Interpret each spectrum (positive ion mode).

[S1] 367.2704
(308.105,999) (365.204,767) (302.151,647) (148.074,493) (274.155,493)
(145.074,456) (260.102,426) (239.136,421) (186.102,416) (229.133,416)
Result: Composition C19H35N4O3+; not identified further. A better scan would help confirm this. Some main peaks are unassigned, so the spectrum may be mixed. Eluted at 4.0 min.

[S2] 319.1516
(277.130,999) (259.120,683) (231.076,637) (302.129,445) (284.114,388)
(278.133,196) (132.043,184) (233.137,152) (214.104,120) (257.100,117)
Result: Tentative composition C14H19N6O3+. A better scan would help confirm this. Eluted at 4.0 min.
Assigned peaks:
- 284.114 C14H14N5O2+ loss of H2O + NH3
- 277.130 C13H17N4O3+ loss of CH2N2
- 259.120 C13H15N4O2+ loss of CH4N2O
- 231.076 C12H11N2O3+ loss of C2H8N4
- 214.104 C8H14N4O3+•

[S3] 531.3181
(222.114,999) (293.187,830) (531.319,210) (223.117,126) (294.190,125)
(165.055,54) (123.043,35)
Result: [M+H]+ of C28H42N4O6, probably Kukoamine A, O=C(CCc1ccc(O)c(O)c1)NCCCNCCCCNCCCNC(=O)CCc1ccc(O)c(O)c1. Eluted at 3.9 min.
Chance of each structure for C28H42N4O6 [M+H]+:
- Kukoamine A, O=C(CCc1ccc(O)c(O)c1)NCCCNCCCCNCCCNC(=O)CCc1ccc(O)c(O)c1: 0.80
- Kukoamine B, NCCCN(CCCCNCCCNC(=O)CCc1ccc(O)c(O)c1)C(=O)CCc1ccc(O)c(O)c1: 0.14
- none of these: 0.06
Assigned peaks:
- 531.319 precursor
- 293.187 C16H25N2O3+
- 222.114 C12H16NO3+
- 165.055 C9H9O3+

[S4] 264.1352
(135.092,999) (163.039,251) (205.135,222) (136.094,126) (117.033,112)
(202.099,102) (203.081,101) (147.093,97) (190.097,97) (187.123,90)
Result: Tentative formulas, best first: C13H18N3O3+, score 0.09. Precursor loses C5H7NO3 to 135.092. Eluted at 4.1 min.

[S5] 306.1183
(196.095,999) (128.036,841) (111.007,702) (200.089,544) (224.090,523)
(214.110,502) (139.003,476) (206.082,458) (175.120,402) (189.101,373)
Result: Tentative composition C12H20NO8+. Eluted at 4.1 min.

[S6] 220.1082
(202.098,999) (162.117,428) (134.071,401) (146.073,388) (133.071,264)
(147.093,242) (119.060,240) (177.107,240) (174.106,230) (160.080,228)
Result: C11H14N3O2+; most likely C11H13N3O2 as [M+H]+. No structure assigned. Eluted at 3.8 min.

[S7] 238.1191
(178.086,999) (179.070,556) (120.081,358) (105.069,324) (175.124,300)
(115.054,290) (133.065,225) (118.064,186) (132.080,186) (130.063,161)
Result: Tentative composition C11H16N3O3+. Another ion of the same compound would help confirm this. Eluted at 3.7 min.
Assigned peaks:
- 179.070 C10H11O3+ loss of CH5N3
- 178.086 C10H12NO2+ loss of CH4N2O
- 133.065 C9H9O+
- 132.080 C9H10N+
- 120.081 C8H10N+
- 118.064 C8H8N+
- 115.054 C9H7+
- 105.069 C8H9+

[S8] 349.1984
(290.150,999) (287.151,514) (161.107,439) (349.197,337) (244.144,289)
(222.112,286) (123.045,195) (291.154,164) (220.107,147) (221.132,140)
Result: Fragments with one fitting formula: 161.107 C10H13N2+, 123.045 C7H7O2+. Eluted at 3.9 min.

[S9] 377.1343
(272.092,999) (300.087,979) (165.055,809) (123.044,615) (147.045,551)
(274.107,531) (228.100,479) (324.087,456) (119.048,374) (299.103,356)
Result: Tentative composition C18H21N2O7+. Eluted at 4.1 min.
Assigned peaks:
- 324.087 C18H14NO5+ loss of 2 H2O + NH3
- 300.087 C16H14NO5+ loss of C2H7NO2
- 299.103 C16H15N2O4+ loss of C2H6O3
- 274.107 C15H16NO4+
- 272.092 C15H14NO4+
- 228.100 C14H14NO2+
- 165.055 C9H9O3+
- 147.045 C9H7O2+
- 123.044 C7H7O2+
- 119.048 C8H7O+

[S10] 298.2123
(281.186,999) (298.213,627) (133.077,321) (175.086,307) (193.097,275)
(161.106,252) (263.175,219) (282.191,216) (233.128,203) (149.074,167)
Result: Tentative formulas, best first: C15H28N3O3+, score 0.90. If right, neutral C15H27N3O3, [M+H]+. If C15H28N3O3+: fragment formulas: 281.186 C15H25N2O3+, 263.175 C15H23N2O2+, 161.106 C10H13N2+, 133.077 C8H9N2+. Precursor loses NH3 to 281.186, H2O + NH3 to 263.175. Eluted at 4.0 min.

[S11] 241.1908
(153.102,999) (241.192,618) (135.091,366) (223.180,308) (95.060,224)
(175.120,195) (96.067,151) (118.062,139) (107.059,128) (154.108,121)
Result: C13H25N2O2+; most likely C13H24N2O2 as [M+H]+. No structure assigned. Eluted at 4.2 min.
Assigned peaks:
- 241.192 precursor
- 223.180 C13H23N2O+ loss of H2O
- 153.102 C8H13N2O+ loss of C5H12O
- 95.060 C5H7N2+

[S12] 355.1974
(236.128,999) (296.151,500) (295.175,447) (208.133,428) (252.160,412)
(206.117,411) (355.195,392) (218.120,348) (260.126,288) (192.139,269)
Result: Precursor loses C2H4O2 to 295.175. Eluted at 4.0 min.

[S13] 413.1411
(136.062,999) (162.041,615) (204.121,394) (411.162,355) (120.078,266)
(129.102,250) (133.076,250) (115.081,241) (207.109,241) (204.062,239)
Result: [M+H]+ of C15H20N6O8; a weak lead is N6-Threonylcarbamoyladenosine, CC(O)C(NC(=O)Nc1ncnc2c1ncn2C1OC(CO)C(O)C1O)C(=O)O or something close to it. Eluted at 4.1 min.
Chance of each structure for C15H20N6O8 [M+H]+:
- N6-Threonylcarbamoyladenosine, CC(O)C(NC(=O)Nc1ncnc2c1ncn2C1OC(CO)C(O)C1O)C(=O)O: 0.43
- none of these: 0.57
Assigned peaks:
- 207.109 C6H15N4O4+
- 204.062 C6H10N3O5+
- 162.041 C6H4N5O+
- 136.062 C5H6N5+
- 133.076 C8H9N2+
- 129.102 C6H13N2O+

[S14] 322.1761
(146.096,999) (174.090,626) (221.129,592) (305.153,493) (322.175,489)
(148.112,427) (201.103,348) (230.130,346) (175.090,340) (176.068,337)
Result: C16H24N3O4+; most likely C16H23N3O4 as [M+H]+. No structure assigned. Eluted at 4.2 min.
Assigned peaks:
- 322.175 precursor
- 221.129 C12H17N2O2+
- 201.103 C12H13N2O+
- 174.090 C11H12NO+
- 148.112 C10H14N+
- 146.096 C10H12N+

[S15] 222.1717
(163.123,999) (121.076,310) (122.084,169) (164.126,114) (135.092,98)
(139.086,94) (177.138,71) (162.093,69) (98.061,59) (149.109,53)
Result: C11H20N5+; most likely C11H19N5 as [M+H]+. No structure assigned. Eluted at 4.0 min.
Assigned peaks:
- 163.123 C10H15N2+ loss of CH5N3
- 135.092 C8H11N2+ loss of C3H9N3
- 122.084 C7H10N2+•
- 121.076 C7H9N2+

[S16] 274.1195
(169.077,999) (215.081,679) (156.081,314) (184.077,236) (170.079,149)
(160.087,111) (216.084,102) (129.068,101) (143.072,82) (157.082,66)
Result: C14H16N3O3+; most likely C14H15N3O3 as [M+H]+. No structure assigned. Eluted at 3.8 min.
Chance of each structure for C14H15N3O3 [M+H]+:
- NC(=O)CC1NC(C(=O)O)Cc2c1[nH]c1ccccc21 (in silico): 0.20
- none of these: 0.80
Assigned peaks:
- 215.081 C12H11N2O2+ loss of C2H5NO
- 184.077 C12H10NO+ loss of C2H6N2O2
- 169.077 C11H9N2+
- 160.087 C9H10N3+
- 156.081 C11H10N+

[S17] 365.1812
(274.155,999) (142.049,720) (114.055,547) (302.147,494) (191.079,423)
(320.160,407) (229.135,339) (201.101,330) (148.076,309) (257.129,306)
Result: Tentative composition C17H25N4O5+. A better scan would help confirm this. Eluted at 3.7 min.
Assigned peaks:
- 320.160 C16H22N3O4+ loss of CH3NO
- 274.155 C15H20N3O2+ loss of C2H5NO3
- 257.129 C15H17N2O2+
- 229.135 C14H17N2O+
- 201.101 C12H13N2O+
- 148.076 C9H10NO+
- 142.049 C6H8NO3+
- 114.055 C5H8NO2+

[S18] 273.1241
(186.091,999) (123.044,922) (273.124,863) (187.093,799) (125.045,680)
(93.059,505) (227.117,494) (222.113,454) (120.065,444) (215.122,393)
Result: Tentative composition C15H17N2O3+. Eluted at 3.9 min.

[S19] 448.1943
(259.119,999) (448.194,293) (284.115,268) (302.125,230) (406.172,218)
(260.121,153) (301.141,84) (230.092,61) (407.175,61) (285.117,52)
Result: [M+H]+ of C19H25N7O6; best candidate, uncertain: NC1=NC2NCC(CNc3ccc(C(=O)NC(CCC(=O)O)C(=O)O)cc3)NC2C(=O)N1. Likely class: Carboxylic acids and derivatives. Eluted at 4.0 min.
Chance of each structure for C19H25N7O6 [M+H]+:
- NC1=NC2NCC(CNc3ccc(C(=O)NC(CCC(=O)O)C(=O)O)cc3)NC2C(=O)N1: 0.58
- none of these: 0.42
Assigned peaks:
- 448.194 precursor
- 406.172 C18H24N5O6+ loss of CH2N2
- 302.125 C14H16N5O3+
- 230.092 C12H12N3O2+

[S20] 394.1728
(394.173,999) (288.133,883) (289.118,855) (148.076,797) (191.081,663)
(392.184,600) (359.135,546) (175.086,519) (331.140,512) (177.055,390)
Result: Precursor loses H2O + NH3 to 359.135. Eluted at 3.8 min.

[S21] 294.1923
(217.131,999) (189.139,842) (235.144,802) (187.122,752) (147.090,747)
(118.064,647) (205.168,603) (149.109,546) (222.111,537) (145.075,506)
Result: C14H24N5O2+; most likely C14H23N5O2 as [M+H]+. No structure assigned. A better scan would help confirm this. Eluted at 4.0 min.
Assigned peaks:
- 235.144 C13H19N2O2+ loss of CH5N3
- 222.111 C10H14N4O2+•
- 217.131 C11H15N5+•
- 205.168 C13H21N2+ loss of CH3N3O2
- 189.139 C12H17N2+
- 187.122 C12H15N2+
- 147.090 C9H11N2+
- 145.075 C9H9N2+

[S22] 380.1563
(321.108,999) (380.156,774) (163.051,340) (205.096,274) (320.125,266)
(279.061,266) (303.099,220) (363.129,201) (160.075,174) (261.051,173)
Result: C16H22N5O6+; most likely C16H21N5O6 as [M+H]+. No structure assigned. Eluted at 3.8 min.
Assigned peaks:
- 380.156 precursor
- 363.129 C16H19N4O6+ loss of NH3
- 321.108 C15H17N2O6+ loss of CH5N3
- 320.125 C15H18N3O5+ loss of CH4N2O
- 303.099 C15H15N2O5+ loss of CH7N3O
- 279.061 C12H11N2O6+
- 261.051 C12H9N2O5+
- 205.096 C11H13N2O2+
- 163.051 C8H7N2O2+
- 160.075 C10H10NO+

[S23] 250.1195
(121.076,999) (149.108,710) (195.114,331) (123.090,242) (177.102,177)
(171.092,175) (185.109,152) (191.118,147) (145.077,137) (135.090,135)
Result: Tentative composition C12H16N3O3+. Eluted at 3.9 min.
Assigned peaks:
- 195.114 C10H15N2O2+ loss of C2HNO
- 191.118 C11H15N2O+ loss of CHNO2
- 177.102 C10H13N2O+ loss of C2H3NO2
- 171.092 C11H11N2+ loss of CH5NO3
- 149.108 C9H13N2+
- 145.077 C9H9N2+
- 121.076 C7H9N2+

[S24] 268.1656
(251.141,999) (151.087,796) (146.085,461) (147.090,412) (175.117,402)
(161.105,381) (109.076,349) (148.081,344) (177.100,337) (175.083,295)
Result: Tentative composition C13H22N3O3+. Eluted at 3.8 min.
Assigned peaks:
- 251.141 C13H19N2O3+ loss of NH3
- 151.087 C8H11N2O+
- 146.085 C9H10N2+•
- 109.076 C6H9N2+

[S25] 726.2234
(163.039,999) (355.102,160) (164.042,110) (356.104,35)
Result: Tentative composition C32H40NO18+. A better scan would help confirm this. Eluted at 4.1 min.
Assigned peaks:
- 355.102 C16H19O9+
- 163.039 C9H7O3+

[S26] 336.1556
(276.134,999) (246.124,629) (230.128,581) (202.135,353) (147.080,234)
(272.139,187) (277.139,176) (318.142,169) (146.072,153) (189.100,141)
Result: Tentative formulas, best first: C16H22N3O5+, score 0.80. If right, neutral C16H21N3O5, [M+H]+. If C16H22N3O5+: fragments: 276.134 C14H18N3O3+, 272.139 C15H18N3O2+, 246.124 C13H16N3O2+, 230.128 C13H16N3O+, 147.080 C10H11O+, 146.072 C8H8N3+. Precursor loses C2H4O2 to 276.134, CH2O2 + H2O to 272.139. Eluted at 4.1 min.

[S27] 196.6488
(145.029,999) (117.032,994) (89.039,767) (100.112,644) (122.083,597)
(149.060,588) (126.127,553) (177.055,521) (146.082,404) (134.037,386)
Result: Unassigned. Eluted at 3.7 min.

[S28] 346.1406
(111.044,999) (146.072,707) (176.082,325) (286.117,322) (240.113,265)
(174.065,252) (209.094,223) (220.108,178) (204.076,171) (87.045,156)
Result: C17H20N3O5+; most likely C17H19N3O5 as [M+H]+. No structure assigned. A better scan would help confirm this. Eluted at 3.8 min.
Assigned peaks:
- 286.117 C15H16N3O3+ loss of C2H4O2
- 240.113 C14H14N3O+
- 220.108 C11H14N3O2+
- 204.076 C10H10N3O2+
- 176.082 C9H10N3O+
- 174.065 C9H8N3O+
- 146.072 C8H8N3+
- 111.044 C6H7O2+
- 87.045 C4H7O2+

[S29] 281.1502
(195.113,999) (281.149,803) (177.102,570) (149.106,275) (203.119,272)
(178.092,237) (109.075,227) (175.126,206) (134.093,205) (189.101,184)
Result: Tentative composition C14H21N2O4+. Eluted at 3.7 min.
Assigned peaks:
- 281.149 precursor
- 203.119 C12H15N2O+ loss of C2H6O3
- 195.113 C10H15N2O2+ loss of C4H6O2
- 189.101 C11H13N2O+ loss of C3H8O3
- 177.102 C10H13N2O+
- 149.106 C9H13N2+
- 109.075 C6H9N2+

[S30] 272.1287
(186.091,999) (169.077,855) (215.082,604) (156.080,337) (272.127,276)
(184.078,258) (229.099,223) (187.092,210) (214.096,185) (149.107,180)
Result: C16H18NO3+; most likely C16H17NO3 as [M+H]+. No structure assigned. Some main peaks are unassigned, so the spectrum may be mixed. Eluted at 3.8 min.

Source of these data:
Species: Solanum tuberosum
Mass spectrometer: maXis Impact
Flesh color: Red
Treatment: Fries
Material: potato tuber
Method: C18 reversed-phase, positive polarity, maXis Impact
Strain: All Red
Project: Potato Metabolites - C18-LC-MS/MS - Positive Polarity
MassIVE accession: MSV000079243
